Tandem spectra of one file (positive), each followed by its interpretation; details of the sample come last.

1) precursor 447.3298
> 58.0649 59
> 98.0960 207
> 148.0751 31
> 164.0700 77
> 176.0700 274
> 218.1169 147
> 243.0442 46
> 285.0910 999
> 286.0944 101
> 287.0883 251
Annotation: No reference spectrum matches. No confident formula. Fragments with one fitting formula: 98.0960 C6H12N+, 58.0649 C3H8N+. Retention 12.3 min.

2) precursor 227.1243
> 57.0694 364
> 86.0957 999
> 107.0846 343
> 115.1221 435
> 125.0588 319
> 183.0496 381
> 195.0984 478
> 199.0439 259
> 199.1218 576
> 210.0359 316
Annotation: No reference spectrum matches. No confident formula. Neutral losses: CH4O to 195.0984. Fragments with one fitting formula: 115.1221 C6H15N2+, 86.0957 C5H12N+, 57.0694 C4H9+. Retention 12.3 min.

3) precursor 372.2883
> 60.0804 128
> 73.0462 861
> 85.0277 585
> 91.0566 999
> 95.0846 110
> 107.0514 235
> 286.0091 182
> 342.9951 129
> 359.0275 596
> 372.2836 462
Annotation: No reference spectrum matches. No confident formula. Fragments with one fitting formula: 95.0846 C7H11+, 85.0277 C4H5O2+, 60.0804 C3H10N+. Retention 12.3 min.

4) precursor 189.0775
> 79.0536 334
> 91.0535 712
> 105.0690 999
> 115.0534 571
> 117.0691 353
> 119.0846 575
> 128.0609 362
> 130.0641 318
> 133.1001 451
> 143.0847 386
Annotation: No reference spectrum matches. No confident formula. Fragments with one fitting formula: 143.0847 C11H11+, 130.0641 C9H8N+, 119.0846 C9H11+, 117.0691 C9H9+, 115.0534 C9H7+, 79.0536 C6H7+. Retention 12.3 min.

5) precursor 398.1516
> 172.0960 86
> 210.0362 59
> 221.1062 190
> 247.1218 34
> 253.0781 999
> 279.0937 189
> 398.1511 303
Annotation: [M+H]+ of C21H23N3O3S, probably O=C(O)COCCN1CCN(C2=Nc3ccccc3Sc3ccccc32)CC1. Estimated probability 0.75. Retention 12.3 min.
Structure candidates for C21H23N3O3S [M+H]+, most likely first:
O=C(O)COCCN1CCN(C2=Nc3ccccc3Sc3ccccc32)CC1, p=0.75
not listed, p=0.25
Peak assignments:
m/z 398.1511 C21H24N3O3S+ (precursor)
m/z 279.0937 C17H15N2S+
m/z 253.0781 C15H13N2S+
m/z 221.1062 C15H13N2+
m/z 210.0362 C13H8NS+ (*C1=Nc2ccccc2Sc2ccccc21)
m/z 172.0960 C8H14NO3+

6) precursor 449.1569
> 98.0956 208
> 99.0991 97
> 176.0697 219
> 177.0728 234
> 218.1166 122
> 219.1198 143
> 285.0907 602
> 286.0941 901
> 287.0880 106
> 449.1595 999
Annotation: Composition C23H28Cl2N3O2+; not identified further. The selected precursor is its M+1 isotope peak. Retention 12.3 min.

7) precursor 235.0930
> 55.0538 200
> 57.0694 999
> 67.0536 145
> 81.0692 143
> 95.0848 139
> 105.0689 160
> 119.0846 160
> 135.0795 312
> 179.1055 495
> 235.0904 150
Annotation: Best ion formula, uncertain: C11H16NaO4+. Estimated probability 0.54. Retention 12.3 min.
Peak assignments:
m/z 235.0904 C11H16NaO4+ (precursor)
m/z 135.0795 C9H11O+
m/z 119.0846 C9H11+
m/z 105.0689 C8H9+
m/z 95.0848 C7H11+
m/z 81.0692 C6H9+
m/z 67.0536 C5H7+
m/z 57.0694 C4H9+
m/z 55.0538 C4H7+

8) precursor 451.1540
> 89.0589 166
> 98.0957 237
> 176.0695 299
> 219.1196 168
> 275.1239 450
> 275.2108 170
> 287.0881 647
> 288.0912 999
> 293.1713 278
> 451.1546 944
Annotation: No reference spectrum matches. No confident formula. Fragments with one fitting formula: 98.0957 C6H12N+, 89.0589 C4H9O2+. Retention 12.3 min.

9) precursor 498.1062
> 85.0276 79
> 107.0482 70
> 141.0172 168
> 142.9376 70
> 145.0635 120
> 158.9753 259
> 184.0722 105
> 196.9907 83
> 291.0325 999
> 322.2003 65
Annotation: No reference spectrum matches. No confident formula. Fragments with one fitting formula: 141.0172 C6H5O4+, 107.0482 C7H7O+, 85.0276 C4H5O2+. Retention 12.3 min.

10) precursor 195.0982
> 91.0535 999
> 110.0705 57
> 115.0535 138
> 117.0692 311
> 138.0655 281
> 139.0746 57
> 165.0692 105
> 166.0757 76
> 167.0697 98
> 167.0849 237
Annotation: Best ion formula, uncertain: C9H16NaO3+. Possibly formed in the source. Estimated probability 0.76. Retention 12.3 min.
Peak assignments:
m/z 139.0746 C8H11O2+
m/z 117.0692 C9H9+
m/z 91.0535 C7H7+

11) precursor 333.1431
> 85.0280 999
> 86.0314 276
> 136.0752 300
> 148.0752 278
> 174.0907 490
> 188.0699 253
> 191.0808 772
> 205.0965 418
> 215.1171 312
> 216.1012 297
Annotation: Ion C17H21N2O5+, likely [M+H]+ of C17H20N2O5; structure open. Estimated probability 0.84. Retention 12.3 min.
Peak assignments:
m/z 216.1012 C13H14NO2+
m/z 215.1171 C13H15N2O+
m/z 205.0965 C11H13N2O2+
m/z 191.0808 C10H11N2O2+
m/z 188.0699 C11H10NO2+
m/z 174.0907 C11H12NO+
m/z 148.0752 C9H10NO+
m/z 136.0752 C8H10NO+
m/z 85.0280 C4H5O2+

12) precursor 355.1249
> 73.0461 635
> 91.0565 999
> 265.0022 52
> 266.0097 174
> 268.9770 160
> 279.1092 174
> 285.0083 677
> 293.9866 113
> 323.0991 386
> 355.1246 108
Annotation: Best ion formula, uncertain: C17H20N2NaO5+. This ion alone may not settle the call. Some main peaks are unassigned, so the spectrum may be mixed. Retention 12.3 min.

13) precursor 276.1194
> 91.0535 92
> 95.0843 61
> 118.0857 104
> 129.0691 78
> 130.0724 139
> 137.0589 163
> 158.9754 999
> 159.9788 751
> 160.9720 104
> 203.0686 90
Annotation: Best ion formula, uncertain: C13H19NNaO4+. This ion alone may not settle the call. Some main peaks are unassigned, so the spectrum may be mixed. Retention 12.3 min.

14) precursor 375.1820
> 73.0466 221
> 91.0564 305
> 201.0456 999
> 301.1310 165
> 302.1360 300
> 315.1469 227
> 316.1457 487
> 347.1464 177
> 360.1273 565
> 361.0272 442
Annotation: [M+H]+ of C21H27ClN2O2, probably Hydroxyzine, OCCOCCN1CCN(C(c2ccccc2)c2ccc(Cl)cc2)CC1. Retention 12.3 min.

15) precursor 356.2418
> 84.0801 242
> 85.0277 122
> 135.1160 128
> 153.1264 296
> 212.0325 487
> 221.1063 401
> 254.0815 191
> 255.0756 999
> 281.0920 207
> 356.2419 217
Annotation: Composition C19H34NO5+; not identified further. This scan alone may not settle the call. Some main peaks are unassigned, so the spectrum may be mixed. Retention 12.3 min.

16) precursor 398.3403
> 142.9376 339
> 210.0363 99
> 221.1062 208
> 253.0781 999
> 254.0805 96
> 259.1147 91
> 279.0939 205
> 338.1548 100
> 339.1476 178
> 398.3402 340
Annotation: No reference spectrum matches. No confident formula. Retention 12.3 min.

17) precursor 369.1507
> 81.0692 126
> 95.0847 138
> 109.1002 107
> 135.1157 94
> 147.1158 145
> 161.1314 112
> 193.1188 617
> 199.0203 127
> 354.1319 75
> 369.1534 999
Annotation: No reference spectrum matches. Candidate ion formulas, none certain: C16H26NaO8+ 0.24. Neutral losses: C6H8O6 to 193.1188. Fragments with one fitting formula: 161.1314 C12H17+, 147.1158 C11H15+, 135.1157 C10H15+, 109.1002 C8H13+, 95.0847 C7H11+, 81.0692 C6H9+. Retention 12.3 min.

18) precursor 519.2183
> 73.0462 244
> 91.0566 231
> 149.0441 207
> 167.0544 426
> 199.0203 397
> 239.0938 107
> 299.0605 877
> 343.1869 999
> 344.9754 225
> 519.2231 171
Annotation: Likely siloxane background ion. Estimated probability 0.95. Retention 12.3 min.

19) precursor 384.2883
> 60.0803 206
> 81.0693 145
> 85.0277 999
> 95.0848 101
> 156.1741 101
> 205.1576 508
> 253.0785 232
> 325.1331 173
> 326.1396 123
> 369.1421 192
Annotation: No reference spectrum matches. Candidate ion formulas, none certain: C25H38NO2+ 0.49. Fragments with one fitting formula: 156.1741 C10H22N+, 95.0848 C7H11+, 85.0277 C4H5O2+, 81.0693 C6H9+, 60.0803 C3H10N+. Retention 12.3 min.

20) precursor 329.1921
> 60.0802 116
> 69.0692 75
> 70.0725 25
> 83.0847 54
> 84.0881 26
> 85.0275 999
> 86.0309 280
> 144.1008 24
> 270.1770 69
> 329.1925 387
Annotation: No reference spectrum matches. No confident formula. Fragments with one fitting formula: 85.0275 C4H5O2+, 83.0847 C6H11+, 69.0692 C5H9+, 60.0802 C3H10N+. Retention 12.3 min.

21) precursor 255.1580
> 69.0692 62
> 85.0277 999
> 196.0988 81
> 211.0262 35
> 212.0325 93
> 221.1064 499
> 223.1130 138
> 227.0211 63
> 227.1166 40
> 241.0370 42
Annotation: Ion C14H23O4+, likely [M+H]+ of C14H22O4; structure open. This ion alone may not settle the call. Estimated probability 0.73. Retention 12.3 min.
Peak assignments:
m/z 85.0277 C4H5O2+
m/z 69.0692 C5H9+

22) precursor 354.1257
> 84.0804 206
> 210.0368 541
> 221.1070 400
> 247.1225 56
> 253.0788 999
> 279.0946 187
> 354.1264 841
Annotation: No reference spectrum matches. Candidate ion formulas, none certain: C16H21FN3O3S+ 0.71. Top candidate: [M+H]+ of C16H20FN3O3S. If C16H21FN3O3S+: fragments: 279.0946 C14H16FN2OS+, 253.0788 C12H14FN2OS+, 247.1225 C14H16FN2O+, 221.1070 C12H14FN2O+, 210.0368 C10H9FNOS+, 84.0804 C5H10N+. Retention 12.3 min.

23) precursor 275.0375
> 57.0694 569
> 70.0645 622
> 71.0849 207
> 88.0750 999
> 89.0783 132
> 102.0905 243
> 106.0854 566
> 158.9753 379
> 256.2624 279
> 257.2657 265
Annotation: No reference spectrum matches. Candidate ion formulas, none certain: C10H16BrN2O2+ 0.28. Fragments with one fitting formula: 71.0849 C5H11+, 70.0645 C4H8N+, 57.0694 C4H9+. Retention 12.3 min.

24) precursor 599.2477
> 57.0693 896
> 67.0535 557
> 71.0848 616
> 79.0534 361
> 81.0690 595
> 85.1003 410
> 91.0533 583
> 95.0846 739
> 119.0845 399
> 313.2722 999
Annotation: Ion C33H35N4O7+, likely [M+H]+ of C33H34N4O7; structure open. This scan alone may not settle the call. Estimated probability 0.77. Retention 12.4 min.
Peak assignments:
m/z 119.0845 C9H11+
m/z 95.0846 C7H11+
m/z 91.0533 C7H7+
m/z 85.1003 C6H13+
m/z 81.0690 C6H9+
m/z 79.0534 C6H7+
m/z 71.0848 C5H11+
m/z 67.0535 C5H7+
m/z 57.0693 C4H9+

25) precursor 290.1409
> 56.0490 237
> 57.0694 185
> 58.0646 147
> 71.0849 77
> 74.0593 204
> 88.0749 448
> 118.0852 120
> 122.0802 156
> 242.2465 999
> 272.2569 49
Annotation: Ion C13H24NO4S+, likely [M+H]+ of C13H23NO4S; structure open. This scan alone may not settle the call. Estimated probability 0.92. Retention 12.4 min.
Structure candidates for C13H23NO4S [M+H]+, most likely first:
COC(=O)CCCCCCCC1NC(C(=O)O)CS1 (in silico), p=0.17
not listed, p=0.83
Peak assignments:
m/z 122.0802 C4H12NO3+
m/z 118.0852 C5H12NO2+
m/z 88.0749 C4H10NO+
m/z 74.0593 C3H8NO+
m/z 71.0849 C5H11+
m/z 58.0646 C3H8N+
m/z 57.0694 C4H9+
m/z 56.0490 C3H6N+

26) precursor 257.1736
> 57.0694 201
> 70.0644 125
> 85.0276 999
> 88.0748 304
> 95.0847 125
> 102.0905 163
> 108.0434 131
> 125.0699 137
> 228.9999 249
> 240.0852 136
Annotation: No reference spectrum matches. No confident formula. Fragments with one fitting formula: 95.0847 C7H11+, 85.0276 C4H5O2+, 70.0644 C4H8N+, 57.0694 C4H9+. Retention 12.4 min.

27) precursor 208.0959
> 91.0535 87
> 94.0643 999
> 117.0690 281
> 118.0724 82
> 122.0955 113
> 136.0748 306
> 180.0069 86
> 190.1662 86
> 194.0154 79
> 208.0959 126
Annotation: [M+H]+ of C11H13NO3, probably ethyl 4-acetamidobenzoate, CCOC(=O)c1ccc(NC(C)=O)cc1. Estimated probability 0.74. Retention 12.4 min.
Structure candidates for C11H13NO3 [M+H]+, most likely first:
ethyl 4-acetamidobenzoate, CCOC(=O)c1ccc(NC(C)=O)cc1, p=0.74
not listed, p=0.26
Peak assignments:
m/z 208.0959 C11H14NO3+ (precursor)
m/z 136.0748 C8H10NO+ (*c1ccc(NC(C)=O)cc1)
m/z 122.0955 C8H12N+
m/z 117.0690 C9H9+
m/z 94.0643 C6H8N+
m/z 91.0535 C7H7+

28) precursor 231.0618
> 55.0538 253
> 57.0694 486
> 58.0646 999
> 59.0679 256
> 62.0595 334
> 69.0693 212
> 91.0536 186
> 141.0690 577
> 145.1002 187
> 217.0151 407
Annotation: Best ion formula, uncertain: C11H12NaO4+. Estimated probability 0.76. Retention 12.4 min.
Peak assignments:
m/z 91.0536 C7H7+
m/z 69.0693 C5H9+
m/z 57.0694 C4H9+
m/z 55.0538 C4H7+

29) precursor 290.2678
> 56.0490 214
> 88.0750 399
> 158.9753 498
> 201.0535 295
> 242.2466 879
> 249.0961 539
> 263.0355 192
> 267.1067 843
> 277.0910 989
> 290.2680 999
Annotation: Best ion formula, uncertain: C16H36NO3+. Some main peaks are unassigned, so the spectrum may be mixed. Retention 12.4 min.

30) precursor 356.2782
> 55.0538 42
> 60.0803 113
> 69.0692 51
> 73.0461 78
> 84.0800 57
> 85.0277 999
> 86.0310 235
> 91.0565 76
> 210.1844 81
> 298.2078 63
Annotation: Tentatively the lipid CAR 13:1 (C20H37NO4, [M+H]+). Estimated probability 0.53. Retention 12.4 min.
Peak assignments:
m/z 210.1844 C13H24NO+
m/z 85.0277 C4H5O2+
m/z 84.0800 C5H10N+
m/z 69.0692 C5H9+
m/z 60.0803 C3H10N+
m/z 55.0538 C4H7+

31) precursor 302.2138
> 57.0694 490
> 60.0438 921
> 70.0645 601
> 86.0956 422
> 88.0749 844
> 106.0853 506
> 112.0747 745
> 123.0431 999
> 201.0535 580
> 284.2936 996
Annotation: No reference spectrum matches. No confident formula. Fragments with one fitting formula: 112.0747 C6H10NO+, 106.0853 C4H12NO2+, 88.0749 C4H10NO+, 86.0956 C5H12N+, 70.0645 C4H8N+, 60.0438 C2H6NO+, 57.0694 C4H9+. Retention 12.4 min.

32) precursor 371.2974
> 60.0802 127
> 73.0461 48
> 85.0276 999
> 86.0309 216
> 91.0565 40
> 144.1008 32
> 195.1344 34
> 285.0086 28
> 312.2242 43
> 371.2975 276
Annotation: Likely the lipid CAR 14:1 (C21H40NO4, [M]+). The selected precursor is its M+1 isotope peak. Estimated probability 0.80. Retention 12.4 min.

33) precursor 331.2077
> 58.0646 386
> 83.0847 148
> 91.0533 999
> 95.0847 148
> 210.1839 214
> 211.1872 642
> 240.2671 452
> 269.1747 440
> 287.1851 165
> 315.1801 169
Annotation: Composition C15H32NaO6+; not identified further. This ion alone may not settle the call. Retention 12.4 min.

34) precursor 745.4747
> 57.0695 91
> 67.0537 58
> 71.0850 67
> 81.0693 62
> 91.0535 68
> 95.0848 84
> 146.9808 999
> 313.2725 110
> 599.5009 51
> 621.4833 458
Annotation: Best ion formula, uncertain: C41H71NaO8P+. This ion alone may not settle the call. Estimated probability 0.78. Retention 12.4 min.
Peak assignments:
m/z 599.5009 C39H67O4+
m/z 313.2725 C19H37O3+
m/z 146.9808 C2H5NaO4P+
m/z 95.0848 C7H11+
m/z 91.0535 C7H7+
m/z 81.0693 C6H9+
m/z 71.0850 C5H11+
m/z 67.0537 C5H7+
m/z 57.0695 C4H9+

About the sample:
Organism or sample type: Homo sapiens
Mass spectrometer: Orbitrap Fusion Lumos
Study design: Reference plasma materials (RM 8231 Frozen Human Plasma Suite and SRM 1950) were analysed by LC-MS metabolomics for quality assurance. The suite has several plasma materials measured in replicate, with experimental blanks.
Material: plasma (NIST RM 8231 suite)
Extract: cold ethanol protein precipitation
Group: suite 2 material A
Method: C18 HSS T3, positive mode
Dataset: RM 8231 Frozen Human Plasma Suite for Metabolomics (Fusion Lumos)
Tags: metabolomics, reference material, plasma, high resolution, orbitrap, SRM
